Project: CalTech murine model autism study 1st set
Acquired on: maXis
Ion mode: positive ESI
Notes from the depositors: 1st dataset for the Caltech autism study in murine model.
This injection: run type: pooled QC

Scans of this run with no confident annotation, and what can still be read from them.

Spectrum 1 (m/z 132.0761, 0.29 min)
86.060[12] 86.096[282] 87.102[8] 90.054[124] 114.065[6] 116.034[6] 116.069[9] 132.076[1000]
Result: Composition C4H10N3O2+; not identified further.

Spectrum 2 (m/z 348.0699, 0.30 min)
97.028[45](C5H5O2+) 119.034[22] 136.061[1000](C5H6N5+ protonated adenine) 137.046[155] 137.062[107] 138.046[30] 142.956[13] 174.972[14] 213.163[13] 226.967[14] 245.058[17] 250.091[15] 346.281[13] 348.070[481](precursor)
Result: [M+H]+ of C10H14N5O7P, probably adenosine 5'-monophosphate, Nc1ncnc2c1ncn2C1OC(COP(=O)(O)O)C(O)C1O. (p = 0.79).
Candidates for C10H14N5O7P [M+H]+, with the chance of each: adenosine 5'-monophosphate, Nc1ncnc2c1ncn2C1OC(COP(=O)(O)O)C(O)C1O, p=79%; 3'-AMP, Nc1ncnc2c1ncn2C1OC(CO)C(OP(=O)(O)O)C1O, p=3%; none of these, p=18%

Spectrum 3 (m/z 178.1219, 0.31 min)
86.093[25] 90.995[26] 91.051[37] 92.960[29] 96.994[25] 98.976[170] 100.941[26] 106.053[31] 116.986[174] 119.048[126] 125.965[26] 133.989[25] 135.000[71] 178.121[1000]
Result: Ion formula probably C11H16NO+. A better scan would help confirm this.

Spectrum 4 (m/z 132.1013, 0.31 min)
86.096[759](C5H12N+ (loss of CH2O2)) 87.055[12] 87.098[44] 90.056[110](C3H8NO2+ (loss of C3H6)) 104.104[9] 114.064[30] 114.945[9] 115.004[12] 115.042[10] 116.067[12] 121.989[9] 128.996[11] 130.016[22] 132.101[1000](precursor)
Result: Tentatively Leucine, CC(C)CC(N)C(=O)O or a related isomer (C6H13NO2, [M+H]+). Likely class: Carboxylic acids and derivatives. A better scan would help confirm this. (p = 0.52).
Candidates for C6H13NO2 [M+H]+, with the chance of each: Leucine, CC(C)CC(N)C(=O)O, p=52%; Isoleucine, CCC(C)C(N)C(=O)O, p=5%; none of these, p=43%

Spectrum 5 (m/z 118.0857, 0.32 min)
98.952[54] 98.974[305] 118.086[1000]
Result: Composition C5H12NO2+; not identified further. A better scan would help confirm this.

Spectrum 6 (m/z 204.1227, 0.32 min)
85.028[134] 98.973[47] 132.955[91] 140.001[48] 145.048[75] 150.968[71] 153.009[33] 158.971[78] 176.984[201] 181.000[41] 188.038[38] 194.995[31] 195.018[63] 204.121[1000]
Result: Ion formula probably C9H18NO4+.

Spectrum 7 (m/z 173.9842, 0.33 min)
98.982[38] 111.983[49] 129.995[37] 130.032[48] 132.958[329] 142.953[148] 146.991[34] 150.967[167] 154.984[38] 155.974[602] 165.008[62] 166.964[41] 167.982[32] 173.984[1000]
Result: Reads as inorganic or metal-containing ion. (p = 0.80)

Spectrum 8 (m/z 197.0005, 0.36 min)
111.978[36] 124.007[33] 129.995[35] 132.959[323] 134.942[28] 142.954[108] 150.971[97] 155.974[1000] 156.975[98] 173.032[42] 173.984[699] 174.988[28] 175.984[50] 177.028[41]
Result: Reads as inorganic or metal-containing ion. (p = 0.80)

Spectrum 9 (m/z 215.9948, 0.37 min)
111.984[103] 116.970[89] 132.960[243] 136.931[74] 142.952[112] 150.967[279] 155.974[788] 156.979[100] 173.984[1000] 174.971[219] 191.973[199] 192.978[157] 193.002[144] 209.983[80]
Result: Reads as inorganic or metal-containing ion. (p = 0.80)

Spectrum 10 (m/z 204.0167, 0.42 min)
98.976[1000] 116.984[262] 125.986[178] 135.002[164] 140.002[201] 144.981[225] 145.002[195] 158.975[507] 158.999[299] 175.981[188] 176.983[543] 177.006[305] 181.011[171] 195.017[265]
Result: Precursor loses HCN to 177.006. No confident formula. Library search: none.

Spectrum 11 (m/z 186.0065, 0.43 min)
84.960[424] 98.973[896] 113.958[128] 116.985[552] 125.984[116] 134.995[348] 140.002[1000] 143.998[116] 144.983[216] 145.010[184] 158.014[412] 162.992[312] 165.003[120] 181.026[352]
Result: Reads as calcium adduct ion (CaC6H7N2ONa+). (p = 0.91)

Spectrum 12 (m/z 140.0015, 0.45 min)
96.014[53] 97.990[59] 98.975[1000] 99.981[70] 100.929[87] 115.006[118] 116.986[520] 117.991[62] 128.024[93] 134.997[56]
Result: Reads as inorganic or metal-containing ion. (p = 0.80)

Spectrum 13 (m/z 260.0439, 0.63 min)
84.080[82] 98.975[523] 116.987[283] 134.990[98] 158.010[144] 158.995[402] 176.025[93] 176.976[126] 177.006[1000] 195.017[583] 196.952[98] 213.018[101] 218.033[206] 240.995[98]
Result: Reads as calcium adduct ion (CaC8H14NO6+). (p = 0.95)

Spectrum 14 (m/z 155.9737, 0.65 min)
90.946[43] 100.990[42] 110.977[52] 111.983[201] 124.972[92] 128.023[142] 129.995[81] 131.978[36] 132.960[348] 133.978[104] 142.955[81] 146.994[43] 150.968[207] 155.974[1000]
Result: Ion formula probably C5H2NO3S+. Another ion of the same compound would help confirm this.

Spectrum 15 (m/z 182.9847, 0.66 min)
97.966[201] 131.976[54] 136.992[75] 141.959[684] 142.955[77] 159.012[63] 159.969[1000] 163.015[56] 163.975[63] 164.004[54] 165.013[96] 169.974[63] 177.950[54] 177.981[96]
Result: Reads as inorganic or metal-containing ion. (p = 0.80)

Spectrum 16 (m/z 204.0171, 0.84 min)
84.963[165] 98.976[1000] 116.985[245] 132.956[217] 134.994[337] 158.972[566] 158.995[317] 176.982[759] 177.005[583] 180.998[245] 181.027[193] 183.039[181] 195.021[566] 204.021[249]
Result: Precursor loses HCN to 177.005, CH3NO to 158.995. No confident formula. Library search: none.

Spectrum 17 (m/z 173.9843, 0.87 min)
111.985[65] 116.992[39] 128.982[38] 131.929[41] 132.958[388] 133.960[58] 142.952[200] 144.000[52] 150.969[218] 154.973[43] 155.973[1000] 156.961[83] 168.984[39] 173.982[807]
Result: Reads as inorganic or metal-containing ion. (p = 0.80)

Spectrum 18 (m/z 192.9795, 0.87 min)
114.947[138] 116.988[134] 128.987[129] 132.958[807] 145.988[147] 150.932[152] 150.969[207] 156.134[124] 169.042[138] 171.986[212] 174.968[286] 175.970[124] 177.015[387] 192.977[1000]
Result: Precursor loses H2O to 174.968, C2H2O to 150.969, C3H6 to 150.932, C2H4O2 to 132.958. No confident formula. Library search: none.

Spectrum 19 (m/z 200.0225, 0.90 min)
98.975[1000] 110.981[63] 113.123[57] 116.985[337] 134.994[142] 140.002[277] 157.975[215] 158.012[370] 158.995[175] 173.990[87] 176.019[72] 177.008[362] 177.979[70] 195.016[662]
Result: Reads as calcium adduct ion (CaC6H10NO4+). (p = 0.97)

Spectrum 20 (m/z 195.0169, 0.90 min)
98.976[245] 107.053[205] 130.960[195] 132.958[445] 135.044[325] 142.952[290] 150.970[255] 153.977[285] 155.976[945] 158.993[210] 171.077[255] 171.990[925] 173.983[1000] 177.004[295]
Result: Reads as inorganic or metal-containing ion. (p = 0.80)

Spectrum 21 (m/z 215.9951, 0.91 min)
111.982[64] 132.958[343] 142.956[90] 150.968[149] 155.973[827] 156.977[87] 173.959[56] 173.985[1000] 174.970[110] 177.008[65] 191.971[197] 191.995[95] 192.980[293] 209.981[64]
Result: Reads as inorganic or metal-containing ion. (p = 0.80)

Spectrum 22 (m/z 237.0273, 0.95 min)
98.972[483] 129.047[121] 132.960[183] 143.946[132] 158.996[656] 175.971[121] 176.985[187] 177.006[678](C5H6ClN2O3+ (loss of C2H4O2)) 191.022[106](C6H8ClN2O3+ (loss of CH2O2)) 193.991[135] 194.988[106] 195.016[1000](C5H8ClN2O4+ (loss of C2H2O)) 219.103[125] 219.135[135]
Result: Ion formula probably C7H10ClN2O5+. (p = 0.57)

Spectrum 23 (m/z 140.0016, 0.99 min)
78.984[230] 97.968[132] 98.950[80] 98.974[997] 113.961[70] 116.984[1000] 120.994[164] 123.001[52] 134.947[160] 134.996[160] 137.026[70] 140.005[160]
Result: Reads as inorganic or metal-containing ion. (p = 0.80)

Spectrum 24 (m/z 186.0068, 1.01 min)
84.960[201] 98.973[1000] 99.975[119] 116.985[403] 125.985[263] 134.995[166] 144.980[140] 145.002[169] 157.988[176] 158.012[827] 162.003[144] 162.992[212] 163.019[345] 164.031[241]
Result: Reads as calcium adduct ion (CaC6H7N2ONa+). A better scan would help confirm this. (p = 0.89)

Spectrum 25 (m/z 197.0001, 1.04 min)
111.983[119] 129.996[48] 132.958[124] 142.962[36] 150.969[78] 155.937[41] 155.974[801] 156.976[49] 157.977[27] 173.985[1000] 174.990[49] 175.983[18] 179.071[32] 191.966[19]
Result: Reads as inorganic or metal-containing ion. (p = 0.80)

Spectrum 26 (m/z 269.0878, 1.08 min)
111.074[66] 133.048[52] 136.062[653](C7H8N2O+•) 137.045[1000](C5H5N4O+ (loss of C5H8O4)) 138.048[75] 168.928[63] 183.078[83] 185.199[115] 204.944[77] 224.002[92] 226.946[63] 228.994[60] 244.942[66] 259.043[60]
Result: Composition C10H13N4O5+; not identified further. A better scan would help confirm this. (p = 0.97).
Candidates for C10H12N4O5 [M+H]+, with the chance of each: Allopurinol riboside, OCC1OC(n2ncc3c(O)ncnc32)C(O)C1O, p=15%; Inosine, O=c1nc[nH]c2c1ncn2C1OC(CO)C(O)C1O, p=11%; none of these, p=74%

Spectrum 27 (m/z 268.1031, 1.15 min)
100.970[104] 136.061[595](C5H6N5+ (loss of C5H8O4)) 137.045[1000](C5H5N4O+ (loss of C5H9NO3)) 179.018[86] 182.053[100] 184.971[172] 195.000[262] 208.006[136] 210.936[129] 224.992[82] 226.984[90] 249.130[86] 265.077[86] 268.101[527](precursor)
Result: Ion formula probably C10H14N5O4+. (p = 0.63).
Candidates for C10H13N5O4 [M+H]+, with the chance of each: Adenosine, Nc1ncnc2c1ncn2C1OC(CO)C(O)C1O, p=15%; none of these, p=85%

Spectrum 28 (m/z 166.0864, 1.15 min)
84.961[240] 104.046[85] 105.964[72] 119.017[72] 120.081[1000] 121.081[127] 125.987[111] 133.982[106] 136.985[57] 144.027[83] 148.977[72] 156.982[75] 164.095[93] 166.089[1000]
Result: Precursor loses CH2O2 to 120.081. No confident formula. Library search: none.

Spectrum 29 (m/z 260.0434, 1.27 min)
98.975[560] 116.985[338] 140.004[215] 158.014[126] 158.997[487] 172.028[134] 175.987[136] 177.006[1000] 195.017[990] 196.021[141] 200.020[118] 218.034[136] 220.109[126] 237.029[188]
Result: Reads as calcium adduct ion (CaC8H14NO6+). (p = 0.95)
